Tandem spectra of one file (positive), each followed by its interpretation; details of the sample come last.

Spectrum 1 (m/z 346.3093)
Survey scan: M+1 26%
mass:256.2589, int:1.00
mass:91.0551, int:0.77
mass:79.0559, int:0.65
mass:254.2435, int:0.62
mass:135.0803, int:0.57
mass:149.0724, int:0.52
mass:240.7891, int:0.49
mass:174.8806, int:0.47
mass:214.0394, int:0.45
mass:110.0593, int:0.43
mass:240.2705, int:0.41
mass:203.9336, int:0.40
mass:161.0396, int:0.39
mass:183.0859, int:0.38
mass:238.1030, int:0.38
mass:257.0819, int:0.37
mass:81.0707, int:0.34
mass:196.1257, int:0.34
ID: Best ion formula, uncertain: C23H40NO+. This spectrum alone may not be enough to confirm it. Some main peaks are unassigned, so the spectrum may be mixed. RT 13.6 min. CE 15.

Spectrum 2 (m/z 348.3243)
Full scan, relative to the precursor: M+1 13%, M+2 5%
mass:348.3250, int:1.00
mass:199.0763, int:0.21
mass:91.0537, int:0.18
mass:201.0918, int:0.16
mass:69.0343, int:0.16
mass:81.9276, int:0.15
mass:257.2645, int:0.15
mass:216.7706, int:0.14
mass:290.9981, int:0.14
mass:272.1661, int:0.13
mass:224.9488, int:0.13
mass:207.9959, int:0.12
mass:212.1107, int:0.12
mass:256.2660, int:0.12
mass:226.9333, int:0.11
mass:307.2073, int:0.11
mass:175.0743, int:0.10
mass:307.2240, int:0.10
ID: Best ion formula, uncertain: C23H42NO+. This spectrum alone may not be enough to confirm it. Some main peaks are unassigned, so the spectrum may be mixed. RT 13.7 min. CE 15.

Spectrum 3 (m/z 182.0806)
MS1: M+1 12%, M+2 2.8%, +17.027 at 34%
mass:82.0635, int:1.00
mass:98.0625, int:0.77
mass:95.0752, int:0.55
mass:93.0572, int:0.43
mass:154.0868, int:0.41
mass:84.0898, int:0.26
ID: Best ion formula, uncertain: C9H12NO3+. RT 13.6 min. CE 15.
Peaks: 82.0635 = C5H8N+; 154.0868 = C8H12NO2+ (CO lost)

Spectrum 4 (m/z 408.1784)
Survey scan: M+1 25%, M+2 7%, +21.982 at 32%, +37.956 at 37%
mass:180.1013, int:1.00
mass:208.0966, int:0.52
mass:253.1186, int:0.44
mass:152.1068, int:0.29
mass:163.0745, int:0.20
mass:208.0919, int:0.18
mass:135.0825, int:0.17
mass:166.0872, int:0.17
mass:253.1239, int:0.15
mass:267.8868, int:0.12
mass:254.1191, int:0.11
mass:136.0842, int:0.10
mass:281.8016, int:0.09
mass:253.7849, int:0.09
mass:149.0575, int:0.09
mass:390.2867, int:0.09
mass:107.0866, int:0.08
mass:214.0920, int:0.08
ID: Low-mass fragments fit 107.0866 C8H11+. Formula candidates: C16H30N3O7S+ (score 0.09, explains 82%). RT 13.6 min. CE 15.

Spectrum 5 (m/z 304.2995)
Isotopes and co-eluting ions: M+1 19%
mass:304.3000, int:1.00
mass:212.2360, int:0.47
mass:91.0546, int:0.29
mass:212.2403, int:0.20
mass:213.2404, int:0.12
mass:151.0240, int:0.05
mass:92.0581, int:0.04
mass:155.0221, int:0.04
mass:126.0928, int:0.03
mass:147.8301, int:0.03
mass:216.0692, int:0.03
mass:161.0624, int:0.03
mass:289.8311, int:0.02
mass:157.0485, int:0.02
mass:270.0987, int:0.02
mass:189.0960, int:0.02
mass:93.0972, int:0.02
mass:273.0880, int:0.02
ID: Tentatively Benzododecinium, CCCCCCCCCCCC[N+](C)(C)Cc1ccccc1 or a related isomer (C21H38N, [M]+). RT 13.8 min. CE 15.
Chance of each structure: Benzododecinium, CCCCCCCCCCCC[N+](C)(C)Cc1ccccc1 as [M]+ (0.62); benzyl-butyl-methyl-nonylazanium, CCCCCCCCC[N+](C)(CCCC)Cc1ccccc1 as [M]+ (0.04); N-benzyltetradecan-1-amine, CCCCCCCCCCCCCCNCc1ccccc1 as [M+H]+ (0.03); not listed (0.31)
Peaks: 91.0546 = C7H7+; 212.2360 = C14H30N+ (C7H8 lost)

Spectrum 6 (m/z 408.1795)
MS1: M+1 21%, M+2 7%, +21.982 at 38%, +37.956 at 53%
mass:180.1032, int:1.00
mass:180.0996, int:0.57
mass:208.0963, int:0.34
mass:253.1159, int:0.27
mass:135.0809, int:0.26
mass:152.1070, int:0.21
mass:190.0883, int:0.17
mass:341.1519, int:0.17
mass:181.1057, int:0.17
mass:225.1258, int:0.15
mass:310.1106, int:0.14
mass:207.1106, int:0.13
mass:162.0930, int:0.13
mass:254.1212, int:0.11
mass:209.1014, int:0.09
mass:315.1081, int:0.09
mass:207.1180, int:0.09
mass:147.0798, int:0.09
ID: Formula candidates: C16H30N3O7S+ (score 0.12, explains 97%). RT 13.8 min. CE 15.

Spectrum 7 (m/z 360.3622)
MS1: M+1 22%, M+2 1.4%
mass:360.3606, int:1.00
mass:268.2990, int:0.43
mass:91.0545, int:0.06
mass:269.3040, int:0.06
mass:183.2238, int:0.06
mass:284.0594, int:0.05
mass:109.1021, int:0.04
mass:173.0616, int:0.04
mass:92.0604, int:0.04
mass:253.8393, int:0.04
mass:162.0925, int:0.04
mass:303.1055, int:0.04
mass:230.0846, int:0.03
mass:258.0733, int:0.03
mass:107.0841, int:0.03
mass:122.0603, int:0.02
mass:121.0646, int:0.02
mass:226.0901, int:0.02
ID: Tentatively Cetalkonium, CCCCCCCCCCCCCCCC[N+](C)(C)Cc1ccccc1 or a related isomer (C25H46N, [M]+). RT 13.4 min. CE 15.
Chance of each structure for C25H46N [M]+: Cetalkonium, CCCCCCCCCCCCCCCC[N+](C)(C)Cc1ccccc1 (0.62); not listed (0.38)
Peaks: 91.0545 = C7H7+; 107.0841 = C8H11+; 109.1021 = C8H13+; 268.2990 = C18H38N+ (C7H8 lost); 360.3606 = precursor

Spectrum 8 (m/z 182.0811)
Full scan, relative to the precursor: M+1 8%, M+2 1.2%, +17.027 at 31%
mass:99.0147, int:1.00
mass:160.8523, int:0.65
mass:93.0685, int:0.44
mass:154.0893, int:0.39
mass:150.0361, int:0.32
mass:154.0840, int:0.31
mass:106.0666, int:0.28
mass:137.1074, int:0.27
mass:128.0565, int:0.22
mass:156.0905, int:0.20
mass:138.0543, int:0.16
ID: Best ion formula, uncertain: C9H12NO3+. A better scan would help confirm this. Some main peaks are unassigned, so the spectrum may be mixed. RT 13.4 min. CE 15.

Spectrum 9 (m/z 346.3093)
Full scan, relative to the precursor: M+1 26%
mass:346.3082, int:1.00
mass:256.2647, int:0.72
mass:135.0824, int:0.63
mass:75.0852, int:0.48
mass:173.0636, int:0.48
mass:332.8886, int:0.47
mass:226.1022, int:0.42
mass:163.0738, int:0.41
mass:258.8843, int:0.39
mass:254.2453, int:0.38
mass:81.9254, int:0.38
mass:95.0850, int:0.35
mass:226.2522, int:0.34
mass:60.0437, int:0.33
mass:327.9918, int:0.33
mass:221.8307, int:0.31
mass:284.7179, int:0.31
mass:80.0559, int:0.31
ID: Low-mass fragments fit 60.0437 C2H6NO+. RT 13.6 min. CE 15.

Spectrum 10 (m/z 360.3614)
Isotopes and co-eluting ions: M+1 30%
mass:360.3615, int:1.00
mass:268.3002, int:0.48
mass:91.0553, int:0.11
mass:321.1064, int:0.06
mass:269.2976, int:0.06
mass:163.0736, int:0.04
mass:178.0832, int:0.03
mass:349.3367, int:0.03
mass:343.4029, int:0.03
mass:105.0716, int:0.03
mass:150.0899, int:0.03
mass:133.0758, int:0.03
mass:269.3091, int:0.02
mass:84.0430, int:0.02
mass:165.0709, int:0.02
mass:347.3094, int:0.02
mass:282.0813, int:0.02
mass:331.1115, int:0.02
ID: Tentatively Cetalkonium, CCCCCCCCCCCCCCCC[N+](C)(C)Cc1ccccc1 or a related isomer (C25H46N, [M]+). RT 13.6 min. CE 15.
Chance of each structure: Cetalkonium, CCCCCCCCCCCCCCCC[N+](C)(C)Cc1ccccc1 as [M]+ (0.62); N-benzyloctadecan-1-amine, CCCCCCCCCCCCCCCCCCNCc1ccccc1 as [M+H]+ (0.03); not listed (0.35)
Peaks: 91.0553 = C7H7+; 268.3002 = C18H38N+ (C7H8 lost); 360.3615 = precursor

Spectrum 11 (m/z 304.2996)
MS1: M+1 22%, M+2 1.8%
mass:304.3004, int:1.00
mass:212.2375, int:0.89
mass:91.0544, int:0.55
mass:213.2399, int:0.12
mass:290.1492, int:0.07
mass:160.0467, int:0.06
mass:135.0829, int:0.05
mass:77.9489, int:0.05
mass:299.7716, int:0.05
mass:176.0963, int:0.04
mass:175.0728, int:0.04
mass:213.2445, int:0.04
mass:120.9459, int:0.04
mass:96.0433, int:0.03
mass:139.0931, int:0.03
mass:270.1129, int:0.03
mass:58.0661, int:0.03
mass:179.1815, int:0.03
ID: Tentatively Benzododecinium, CCCCCCCCCCCC[N+](C)(C)Cc1ccccc1 or a related isomer (C21H38N, [M]+). A better scan would help confirm this. RT 13.5 min. CE 15.
Chance of each structure for C21H38N [M]+: Benzododecinium, CCCCCCCCCCCC[N+](C)(C)Cc1ccccc1 (0.58); benzyl-butyl-methyl-nonylazanium, CCCCCCCCC[N+](C)(CCCC)Cc1ccccc1 (0.04); not listed (0.38)
Peaks: 91.0544 = C7H7+; 212.2375 = C14H30N+ (C7H8 lost); 304.3004 = precursor

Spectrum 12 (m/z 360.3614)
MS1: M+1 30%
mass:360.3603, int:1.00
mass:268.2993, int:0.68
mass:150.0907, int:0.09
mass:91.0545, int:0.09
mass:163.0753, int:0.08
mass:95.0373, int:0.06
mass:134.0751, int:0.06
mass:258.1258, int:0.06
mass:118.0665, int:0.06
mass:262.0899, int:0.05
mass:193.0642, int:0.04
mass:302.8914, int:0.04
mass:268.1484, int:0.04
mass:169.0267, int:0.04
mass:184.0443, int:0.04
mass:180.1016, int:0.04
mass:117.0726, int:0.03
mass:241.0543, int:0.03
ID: Tentatively Cetalkonium, CCCCCCCCCCCCCCCC[N+](C)(C)Cc1ccccc1 or a related isomer (C25H46N, [M]+). RT 13.6 min. CE 15.
Chance of each structure for C25H46N [M]+: Cetalkonium, CCCCCCCCCCCCCCCC[N+](C)(C)Cc1ccccc1 (0.62); not listed (0.38)
Peaks: 91.0545 = C7H7+; 268.2993 = C18H38N+ (C7H8 lost); 360.3603 = precursor

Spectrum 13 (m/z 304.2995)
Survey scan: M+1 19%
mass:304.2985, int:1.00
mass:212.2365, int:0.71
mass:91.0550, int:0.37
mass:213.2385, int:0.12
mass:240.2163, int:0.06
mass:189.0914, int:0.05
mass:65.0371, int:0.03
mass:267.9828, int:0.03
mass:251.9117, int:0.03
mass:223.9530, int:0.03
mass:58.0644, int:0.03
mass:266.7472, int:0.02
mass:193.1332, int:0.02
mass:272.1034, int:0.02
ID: Tentatively Benzododecinium, CCCCCCCCCCCC[N+](C)(C)Cc1ccccc1 or a related isomer (C21H38N, [M]+). A better scan would help confirm this. RT 13.9 min. CE 15.
Chance of each structure: Benzododecinium, CCCCCCCCCCCC[N+](C)(C)Cc1ccccc1 as [M]+ (0.58); benzyl-butyl-methyl-nonylazanium, CCCCCCCCC[N+](C)(CCCC)Cc1ccccc1 as [M]+ (0.04); N-benzyltetradecan-1-amine, CCCCCCCCCCCCCCNCc1ccccc1 as [M+H]+ (0.03); not listed (0.35)
Peaks: 58.0644 = C3H8N+; 65.0371 = C5H5+; 91.0550 = C7H7+; 212.2365 = C14H30N+ (C7H8 lost); 304.2985 = precursor

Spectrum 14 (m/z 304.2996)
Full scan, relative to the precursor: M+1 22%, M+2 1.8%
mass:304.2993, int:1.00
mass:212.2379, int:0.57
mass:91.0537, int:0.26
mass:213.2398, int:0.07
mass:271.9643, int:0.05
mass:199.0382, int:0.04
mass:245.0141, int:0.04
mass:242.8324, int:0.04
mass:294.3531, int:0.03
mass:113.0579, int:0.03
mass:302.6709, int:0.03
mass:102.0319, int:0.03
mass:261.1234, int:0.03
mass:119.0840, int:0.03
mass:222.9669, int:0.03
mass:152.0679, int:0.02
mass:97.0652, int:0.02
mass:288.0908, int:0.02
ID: Tentatively Benzododecinium, CCCCCCCCCCCC[N+](C)(C)Cc1ccccc1 or a related isomer (C21H38N, [M]+). Class: Benzene and substituted derivatives. RT 13.5 min. CE 15.
Chance of each structure for C21H38N [M]+: Benzododecinium, CCCCCCCCCCCC[N+](C)(C)Cc1ccccc1 (0.62); benzyl-butyl-methyl-nonylazanium, CCCCCCCCC[N+](C)(CCCC)Cc1ccccc1 (0.04); not listed (0.34)
Peaks: 91.0537 = C7H7+; 119.0840 = C9H11+; 212.2379 = C14H30N+ (C7H8 lost); 304.2993 = precursor

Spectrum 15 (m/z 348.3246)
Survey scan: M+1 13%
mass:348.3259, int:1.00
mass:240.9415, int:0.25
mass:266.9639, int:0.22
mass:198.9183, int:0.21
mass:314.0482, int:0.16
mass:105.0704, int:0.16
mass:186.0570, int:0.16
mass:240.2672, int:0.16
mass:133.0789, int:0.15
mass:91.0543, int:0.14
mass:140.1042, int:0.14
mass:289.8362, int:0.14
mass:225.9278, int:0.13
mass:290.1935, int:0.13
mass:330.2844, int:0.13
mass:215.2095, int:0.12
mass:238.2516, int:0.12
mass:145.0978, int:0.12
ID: Best ion formula, uncertain: C23H42NO+. This spectrum alone may not be enough to confirm it. Some main peaks are unassigned, so the spectrum may be mixed. RT 13.9 min. CE 15.

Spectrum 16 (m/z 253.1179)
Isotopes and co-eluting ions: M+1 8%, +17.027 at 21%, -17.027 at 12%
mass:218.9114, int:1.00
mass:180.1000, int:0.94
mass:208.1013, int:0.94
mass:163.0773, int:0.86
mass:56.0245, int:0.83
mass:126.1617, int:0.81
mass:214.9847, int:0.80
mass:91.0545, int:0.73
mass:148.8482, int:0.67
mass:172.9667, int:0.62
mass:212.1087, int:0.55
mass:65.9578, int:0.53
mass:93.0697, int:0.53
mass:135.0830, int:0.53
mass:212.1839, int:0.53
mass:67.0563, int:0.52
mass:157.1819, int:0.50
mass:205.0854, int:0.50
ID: Unassigned. RT 13.9 min. CE 15.

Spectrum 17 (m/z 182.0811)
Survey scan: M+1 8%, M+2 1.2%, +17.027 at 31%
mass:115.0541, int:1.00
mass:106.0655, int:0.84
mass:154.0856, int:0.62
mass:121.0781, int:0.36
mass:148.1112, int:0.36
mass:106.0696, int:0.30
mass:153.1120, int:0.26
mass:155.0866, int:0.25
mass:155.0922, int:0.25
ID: Best ion formula, uncertain: C9H12NO3+. RT 13.4 min. CE 15.

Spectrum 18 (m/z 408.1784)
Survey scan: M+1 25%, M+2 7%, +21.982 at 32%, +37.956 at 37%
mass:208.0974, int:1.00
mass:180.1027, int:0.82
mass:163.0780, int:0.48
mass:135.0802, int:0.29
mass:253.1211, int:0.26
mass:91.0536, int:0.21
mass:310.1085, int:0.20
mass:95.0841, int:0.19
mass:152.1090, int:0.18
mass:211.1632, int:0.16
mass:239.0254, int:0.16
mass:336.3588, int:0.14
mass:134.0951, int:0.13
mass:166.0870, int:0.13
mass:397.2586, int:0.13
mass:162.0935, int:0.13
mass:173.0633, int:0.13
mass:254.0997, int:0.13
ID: Best ion formula, uncertain: C24H26NO5+. RT 13.6 min. CE 15.
Chance of each structure for C24H25NO5 [M+H]+: O=C(CCN1C(=O)C2CCCCC2C1=O)Oc1ccc(OCc2ccccc2)cc1 (0.38); not listed (0.62)
Peaks: 91.0536 = C7H7+; 95.0841 = C7H11+; 134.0951 = C9H12N+; 135.0802 = C9H11O+; 166.0870 = C9H12NO2+; 180.1027 = C10H14NO2+; 208.0974 = C11H14NO3+; 253.1211 = C17H17O2+; 254.0997 = C12H16NO5+; 310.1085 = C18H16NO4+ (C6H10O lost)

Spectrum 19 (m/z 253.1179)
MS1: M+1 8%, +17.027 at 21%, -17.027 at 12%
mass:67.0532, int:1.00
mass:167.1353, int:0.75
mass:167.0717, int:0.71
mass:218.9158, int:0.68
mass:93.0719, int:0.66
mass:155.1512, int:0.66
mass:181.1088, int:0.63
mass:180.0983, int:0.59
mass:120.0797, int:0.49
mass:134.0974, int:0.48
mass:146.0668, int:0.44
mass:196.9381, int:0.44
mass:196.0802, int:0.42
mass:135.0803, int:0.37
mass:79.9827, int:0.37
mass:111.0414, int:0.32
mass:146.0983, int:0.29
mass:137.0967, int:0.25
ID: Best ion formula, uncertain: C12H17N2O4+. This spectrum alone may not be enough to confirm it. Some main peaks are unassigned, so the spectrum may be mixed. RT 13.9 min. CE 15.

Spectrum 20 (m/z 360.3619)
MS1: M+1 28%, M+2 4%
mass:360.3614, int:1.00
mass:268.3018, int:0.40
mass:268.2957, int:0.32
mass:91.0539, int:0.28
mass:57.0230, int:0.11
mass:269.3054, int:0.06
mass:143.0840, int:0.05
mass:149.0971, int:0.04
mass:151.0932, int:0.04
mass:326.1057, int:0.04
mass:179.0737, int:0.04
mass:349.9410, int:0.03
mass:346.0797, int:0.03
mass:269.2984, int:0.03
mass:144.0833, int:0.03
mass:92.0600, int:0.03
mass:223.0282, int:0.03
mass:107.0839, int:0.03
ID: Tentatively Cetalkonium, CCCCCCCCCCCCCCCC[N+](C)(C)Cc1ccccc1 or a related isomer (C25H46N, [M]+). RT 13.8 min. CE 15.
Chance of each structure: Cetalkonium, CCCCCCCCCCCCCCCC[N+](C)(C)Cc1ccccc1 as [M]+ (0.62); N-benzyloctadecan-1-amine, CCCCCCCCCCCCCCCCCCNCc1ccccc1 as [M+H]+ (0.06); not listed (0.32)
Peaks: 91.0539 = C7H7+; 107.0839 = C8H11+; 268.2957 = C18H38N+ (C7H8 lost); 268.3018 = C18H38N+ (C7H8 lost); 360.3614 = precursor

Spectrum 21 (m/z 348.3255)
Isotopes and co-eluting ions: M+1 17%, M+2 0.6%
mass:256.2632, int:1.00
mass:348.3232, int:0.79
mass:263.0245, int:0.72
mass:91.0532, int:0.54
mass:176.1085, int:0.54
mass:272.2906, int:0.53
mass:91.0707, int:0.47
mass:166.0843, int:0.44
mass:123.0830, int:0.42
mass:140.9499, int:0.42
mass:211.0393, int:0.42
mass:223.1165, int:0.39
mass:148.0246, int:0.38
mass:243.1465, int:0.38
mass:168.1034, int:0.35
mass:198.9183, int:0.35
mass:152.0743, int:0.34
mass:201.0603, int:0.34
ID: Best ion formula, uncertain: C23H42NO+. This spectrum alone may not be enough to confirm it. Some main peaks are unassigned, so the spectrum may be mixed. RT 13.5 min. CE 15.

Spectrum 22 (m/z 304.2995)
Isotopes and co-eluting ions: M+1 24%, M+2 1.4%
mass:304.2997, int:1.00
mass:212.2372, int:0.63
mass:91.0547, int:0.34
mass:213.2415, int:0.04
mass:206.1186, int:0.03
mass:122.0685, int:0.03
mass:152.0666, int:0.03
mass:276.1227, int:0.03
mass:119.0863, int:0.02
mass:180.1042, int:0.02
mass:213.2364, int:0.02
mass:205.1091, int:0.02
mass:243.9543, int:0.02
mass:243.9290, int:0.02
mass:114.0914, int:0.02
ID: Tentatively Benzododecinium, CCCCCCCCCCCC[N+](C)(C)Cc1ccccc1 or a related isomer (C21H38N, [M]+). Class: Benzene and substituted derivatives. A better scan would help confirm this. RT 13.7 min. CE 15.
Chance of each structure for C21H38N [M]+: Benzododecinium, CCCCCCCCCCCC[N+](C)(C)Cc1ccccc1 (0.58); not listed (0.42)
Peaks: 91.0547 = C7H7+; 212.2372 = C14H30N+ (C7H8 lost); 304.2997 = precursor

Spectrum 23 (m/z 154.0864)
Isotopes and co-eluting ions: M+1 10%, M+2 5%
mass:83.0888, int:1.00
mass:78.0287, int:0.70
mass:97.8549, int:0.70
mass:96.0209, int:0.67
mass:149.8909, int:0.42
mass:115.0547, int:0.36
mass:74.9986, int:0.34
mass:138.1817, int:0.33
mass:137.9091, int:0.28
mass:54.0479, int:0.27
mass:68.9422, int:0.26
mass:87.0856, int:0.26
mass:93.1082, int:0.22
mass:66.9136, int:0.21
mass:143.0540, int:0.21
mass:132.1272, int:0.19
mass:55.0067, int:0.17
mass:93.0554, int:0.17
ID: Best ion formula, uncertain: C8H12NO2+. A better scan would help confirm this. Some main peaks are unassigned, so the spectrum may be mixed. RT 13.6 min. CE 15.

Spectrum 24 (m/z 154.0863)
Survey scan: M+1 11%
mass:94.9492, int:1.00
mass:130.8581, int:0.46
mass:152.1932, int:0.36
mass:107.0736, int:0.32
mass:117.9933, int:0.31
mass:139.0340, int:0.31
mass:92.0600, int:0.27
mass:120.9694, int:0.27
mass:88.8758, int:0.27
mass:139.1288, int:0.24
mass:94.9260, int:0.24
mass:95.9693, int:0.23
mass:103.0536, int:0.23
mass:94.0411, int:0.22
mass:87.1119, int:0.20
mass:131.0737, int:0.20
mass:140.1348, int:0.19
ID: Best ion formula, uncertain: C8H12NO2+. A better scan would help confirm this. Some main peaks are unassigned, so the spectrum may be mixed. RT 13.8 min. CE 15.

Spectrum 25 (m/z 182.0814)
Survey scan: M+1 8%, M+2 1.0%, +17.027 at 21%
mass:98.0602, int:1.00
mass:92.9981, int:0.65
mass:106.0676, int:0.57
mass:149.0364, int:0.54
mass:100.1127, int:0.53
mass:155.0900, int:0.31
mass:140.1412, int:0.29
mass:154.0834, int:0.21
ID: Best ion formula, uncertain: C9H12NO3+. A better scan would help confirm this. Some main peaks are unassigned, so the spectrum may be mixed. RT 13.8 min. CE 15.

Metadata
Acquired on: Waters SYNAPT G2-S
